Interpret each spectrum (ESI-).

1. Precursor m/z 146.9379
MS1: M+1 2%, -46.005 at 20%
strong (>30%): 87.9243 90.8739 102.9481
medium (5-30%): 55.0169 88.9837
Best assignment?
Likely inorganic or metal-containing ion. RT = 3.2 min Collision energy 57.

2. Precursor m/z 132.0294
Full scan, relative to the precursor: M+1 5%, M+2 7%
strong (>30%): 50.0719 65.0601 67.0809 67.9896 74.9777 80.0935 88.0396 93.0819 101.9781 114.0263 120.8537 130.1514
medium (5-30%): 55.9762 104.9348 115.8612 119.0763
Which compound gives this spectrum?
Composition C4H6NO4-; not identified further. This scan alone may not settle the call. Some main peaks are unassigned, so the spectrum may be mixed. RT = 3.1 min Collision energy 57.

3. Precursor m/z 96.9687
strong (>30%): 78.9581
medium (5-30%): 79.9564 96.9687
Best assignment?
Best ion formula, uncertain: CH2ClO3-. This scan alone may not settle the call. RT = 3.2 min Collision energy 57.
Peak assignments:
  m/z 96.9687 precursor
  m/z 78.9581 CClO2-

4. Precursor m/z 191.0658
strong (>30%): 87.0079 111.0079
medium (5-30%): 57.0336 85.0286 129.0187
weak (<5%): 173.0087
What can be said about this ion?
Best ion formula, uncertain: C6H11N2O5-. The spectrum may be mixed. RT = 3.1 min Collision energy 57.
Peak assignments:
  m/z 129.0187 C5H5O4-
  m/z 111.0079 C5H3O3-
  m/z 87.0079 C3H3O3-
  m/z 85.0286 C4H5O2-
  m/z 57.0336 C3H5O-

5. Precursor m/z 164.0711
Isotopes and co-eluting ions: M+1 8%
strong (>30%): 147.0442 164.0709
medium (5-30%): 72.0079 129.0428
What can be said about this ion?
Ion C9H10NO2-, likely [M-H]- of C9H11NO2; structure open. RT = 3.1 min Collision energy 57.
Possible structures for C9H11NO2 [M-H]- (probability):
  Phenylalanine, NC(Cc1ccccc1)C(=O)O (33%)
  something else (67%)
Peak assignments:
  m/z 164.0709 precursor
  m/z 147.0442 C9H7O2-
  m/z 72.0079 C2H2NO2-

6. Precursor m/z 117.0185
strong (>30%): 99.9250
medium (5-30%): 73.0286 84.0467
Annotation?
Best ion formula, uncertain: C4H5O4-. The spectrum may be mixed. RT = 3.1 min Collision energy 57.

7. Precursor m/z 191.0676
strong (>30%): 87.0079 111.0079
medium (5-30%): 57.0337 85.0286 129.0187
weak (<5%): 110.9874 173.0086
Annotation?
Best ion formula, uncertain: C6H11N2O5-. The spectrum may be mixed. RT = 3.0 min Collision energy 57.
Peak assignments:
  m/z 129.0187 C5H5O4-
  m/z 111.0079 C5H3O3-
  m/z 87.0079 C3H3O3-
  m/z 85.0286 C4H5O2-
  m/z 57.0337 C3H5O-

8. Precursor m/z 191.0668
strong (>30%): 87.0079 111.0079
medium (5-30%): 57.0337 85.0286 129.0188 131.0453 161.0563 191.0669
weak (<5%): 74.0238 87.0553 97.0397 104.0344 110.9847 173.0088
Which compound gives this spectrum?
Best ion formula, uncertain: C6H11N2O5-. The spectrum may be mixed. RT = 3.0 min Collision energy 57.
Peak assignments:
  m/z 191.0669 precursor
  m/z 161.0563 C5H9N2O4-
  m/z 131.0453 C4H7N2O3-
  m/z 129.0188 C5H5O4-
  m/z 111.0079 C5H3O3-
  m/z 87.0079 C3H3O3-
  m/z 85.0286 C4H5O2-
  m/z 74.0238 C2H4NO2-
  m/z 57.0337 C3H5O-

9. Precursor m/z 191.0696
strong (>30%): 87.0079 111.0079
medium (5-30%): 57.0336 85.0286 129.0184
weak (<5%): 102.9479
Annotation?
Ranked ion formulas (unconfirmed): C11H11O3-, score 0.75. The first would be C11H12O3 as [M-H]-. If C11H11O3-: fragments: 111.0079 C5H3O3-, 87.0079 C3H3O3-, 85.0286 C4H5O2-, 57.0336 C3H5O-. The spectrum may be mixed. RT = 3.1 min Collision energy 57.

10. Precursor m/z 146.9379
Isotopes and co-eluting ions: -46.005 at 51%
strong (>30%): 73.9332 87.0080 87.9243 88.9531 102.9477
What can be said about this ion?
Likely inorganic or metal-containing ion. RT = 3.1 min Collision energy 57.

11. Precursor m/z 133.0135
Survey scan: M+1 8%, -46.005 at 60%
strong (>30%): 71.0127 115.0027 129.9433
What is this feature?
Best ion formula, uncertain: C4H5O5-. RT = 3.1 min Collision energy 57.
Peak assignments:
  m/z 115.0027 C4H3O4-
  m/z 71.0127 C3H3O2-

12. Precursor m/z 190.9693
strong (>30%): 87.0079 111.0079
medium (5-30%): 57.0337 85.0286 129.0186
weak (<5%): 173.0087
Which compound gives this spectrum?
Best ion formula, uncertain: C2H7O6S2-. This ion alone may not settle the call. Some main peaks are unassigned, so the spectrum may be mixed. The spectrum may be mixed. RT = 2.8 min Collision energy 57.

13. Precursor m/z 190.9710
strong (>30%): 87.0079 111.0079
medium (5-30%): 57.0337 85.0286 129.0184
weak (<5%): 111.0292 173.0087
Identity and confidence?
Not annotated. The spectrum may be mixed. RT = 3.1 min Collision energy 57.

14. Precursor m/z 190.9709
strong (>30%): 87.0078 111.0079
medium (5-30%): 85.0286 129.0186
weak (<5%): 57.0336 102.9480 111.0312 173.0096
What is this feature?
Not annotated. The spectrum may be mixed. RT = 3.1 min Collision energy 57.

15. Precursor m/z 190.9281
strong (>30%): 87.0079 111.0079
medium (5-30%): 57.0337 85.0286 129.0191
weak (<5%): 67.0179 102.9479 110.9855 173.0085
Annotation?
Likely inorganic or metal-containing ion. This scan alone may not settle the call. The spectrum may be mixed. RT = 3.1 min Collision energy 57.

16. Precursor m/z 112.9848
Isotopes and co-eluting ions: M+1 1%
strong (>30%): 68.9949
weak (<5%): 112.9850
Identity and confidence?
Ion C2F3O2-, likely [M-H]- of C2HF3O2; structure open. This scan alone may not settle the call. RT = 2.9 min Collision energy 57.
Possible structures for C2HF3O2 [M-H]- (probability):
  Trifluoroacetic acid, O=C(O)C(F)(F)F (43%)
  2,2-difluoro-2-hydroxyacetyl fluoride, O=C(F)C(O)(F)F (4%)
  something else (53%)
Peak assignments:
  m/z 112.9850 precursor
  m/z 68.9949 CF3-

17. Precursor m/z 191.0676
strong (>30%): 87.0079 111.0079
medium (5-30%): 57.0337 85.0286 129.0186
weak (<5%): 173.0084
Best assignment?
Best ion formula, uncertain: C6H11N2O5-. The spectrum may be mixed. RT = 2.8 min Collision energy 57.
Peak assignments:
  m/z 129.0186 C5H5O4-
  m/z 111.0079 C5H3O3-
  m/z 87.0079 C3H3O3-
  m/z 85.0286 C4H5O2-
  m/z 57.0337 C3H5O-

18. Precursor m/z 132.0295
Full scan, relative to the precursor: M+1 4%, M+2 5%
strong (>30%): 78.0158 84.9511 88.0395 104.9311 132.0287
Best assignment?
Best ion formula, uncertain: C4H6NO4-. May be an in-source fragment. RT = 3.1 min Collision energy 57.
Peak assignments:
  m/z 132.0287 precursor
  m/z 88.0395 C3H6NO2-

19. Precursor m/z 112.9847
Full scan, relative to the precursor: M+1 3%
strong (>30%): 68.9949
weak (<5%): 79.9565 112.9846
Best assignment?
[M-H]- of C2HF3O2, probably Trifluoroacetic acid, O=C(O)C(F)(F)F. RT = 2.9 min Collision energy 57.
Possible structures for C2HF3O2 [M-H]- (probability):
  Trifluoroacetic acid, O=C(O)C(F)(F)F (81%)
  something else (19%)
Peak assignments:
  m/z 112.9846 precursor
  m/z 68.9949 CF3-

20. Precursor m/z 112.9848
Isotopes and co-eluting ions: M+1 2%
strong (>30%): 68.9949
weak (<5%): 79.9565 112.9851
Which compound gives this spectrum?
[M-H]- of C2HF3O2, probably Trifluoroacetic acid, O=C(O)C(F)(F)F. RT = 3.1 min Collision energy 57.
Possible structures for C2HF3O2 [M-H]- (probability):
  Trifluoroacetic acid, O=C(O)C(F)(F)F (81%)
  something else (19%)
Peak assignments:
  m/z 112.9851 precursor
  m/z 68.9949 CF3-

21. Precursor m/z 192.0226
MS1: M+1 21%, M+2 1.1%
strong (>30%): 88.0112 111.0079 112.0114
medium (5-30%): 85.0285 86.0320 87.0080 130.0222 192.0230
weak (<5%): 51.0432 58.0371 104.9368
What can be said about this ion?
Composition C6H7O7-; not identified further. The selected precursor is its M+1 isotope peak. RT = 3.1 min Collision energy 57.

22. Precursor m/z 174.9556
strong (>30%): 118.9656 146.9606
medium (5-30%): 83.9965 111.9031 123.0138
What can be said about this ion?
Likely inorganic or metal-containing ion. RT = 3.2 min Collision energy 57.

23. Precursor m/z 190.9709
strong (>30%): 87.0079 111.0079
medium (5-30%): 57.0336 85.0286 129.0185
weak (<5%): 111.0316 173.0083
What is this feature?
Not annotated. The spectrum may be mixed. RT = 2.9 min Collision energy 57.

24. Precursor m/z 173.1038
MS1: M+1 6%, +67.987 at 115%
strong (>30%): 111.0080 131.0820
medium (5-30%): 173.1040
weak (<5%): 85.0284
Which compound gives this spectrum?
Tentatively Arginine, NC(N)=NCCCC(N)C(=O)O (C6H14N4O2, [M-H]-). RT = 3.0 min Collision energy 57.
Possible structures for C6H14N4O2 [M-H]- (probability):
  Arginine, NC(N)=NCCCC(N)C(=O)O (66%)
  something else (34%)
Peak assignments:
  m/z 173.1040 precursor
  m/z 131.0820 C5H11N2O2-
  m/z 85.0284 C4H5O2-

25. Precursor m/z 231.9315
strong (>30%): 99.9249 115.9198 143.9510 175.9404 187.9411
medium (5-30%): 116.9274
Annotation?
Likely inorganic or metal-containing ion. RT = 2.9 min Collision energy 57.

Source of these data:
MS platform: Thermo Q Exactive HF hybrid Orbitrap
Study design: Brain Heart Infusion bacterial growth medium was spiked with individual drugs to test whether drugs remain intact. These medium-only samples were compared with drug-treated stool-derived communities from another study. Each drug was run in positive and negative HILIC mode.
Medium: Brain Heart Infusion
Treatment: Doxapramhydrochloride
Run type: medium control
Material: bacterial growth medium
Dose: 20 µM
Project: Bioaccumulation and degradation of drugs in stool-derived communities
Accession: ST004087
